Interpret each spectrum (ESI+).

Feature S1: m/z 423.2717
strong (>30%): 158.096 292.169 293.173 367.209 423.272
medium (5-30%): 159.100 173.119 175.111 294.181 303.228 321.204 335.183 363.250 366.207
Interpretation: Best ion formula, uncertain: C27H36NO3+. The selected precursor is its M+1 isotope peak. Elutes at 1206 s.

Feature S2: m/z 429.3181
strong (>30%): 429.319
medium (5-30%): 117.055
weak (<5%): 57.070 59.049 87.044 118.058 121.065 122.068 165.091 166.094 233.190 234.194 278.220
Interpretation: Likely formula C22H46O6 ([M+Na]+, ion C22H46NaO6+). Likely class: Organooxygen compounds. This ion alone may not settle the call. Confidence 0.82. Elutes at 1191 s.
Peak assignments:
57.070 C4H9+
59.049 C3H7O+
87.044 C4H7O2+
117.055 C5H9O3+
121.065 C8H9O+
165.091 C10H13O2+
233.190 C16H25O+ (C6H21NaO5 lost)
429.319 C22H46NaO6+ (precursor)

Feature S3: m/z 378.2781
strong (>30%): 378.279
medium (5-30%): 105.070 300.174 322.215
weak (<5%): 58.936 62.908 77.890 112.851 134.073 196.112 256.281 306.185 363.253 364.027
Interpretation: Best ion formula, uncertain: C26H36NO+. Confidence 0.54. Elutes at 1264 s.
Peak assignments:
105.070 C8H9+
196.112 C14H14N+ (C12H22O lost)
306.185 C21H24NO+ (C5H12 lost)
322.215 C22H28NO+ (C4H8 lost)
378.279 C26H36NO+ (precursor)

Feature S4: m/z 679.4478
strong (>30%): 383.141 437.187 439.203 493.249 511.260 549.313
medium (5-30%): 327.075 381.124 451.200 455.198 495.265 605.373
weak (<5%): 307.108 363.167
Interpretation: Candidate ion formulas, none certain: C32H63N4O11+, score 0.13. Elutes at 1398 s.

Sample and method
Source given for the study: environmental samples
Acquired on: Q Exactive
Preparation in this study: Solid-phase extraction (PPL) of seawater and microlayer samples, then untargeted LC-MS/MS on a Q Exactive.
Material: dissolved organic matter
Setting: seaspray mesocosm
Extract: solid-phase extraction (PPL)
Data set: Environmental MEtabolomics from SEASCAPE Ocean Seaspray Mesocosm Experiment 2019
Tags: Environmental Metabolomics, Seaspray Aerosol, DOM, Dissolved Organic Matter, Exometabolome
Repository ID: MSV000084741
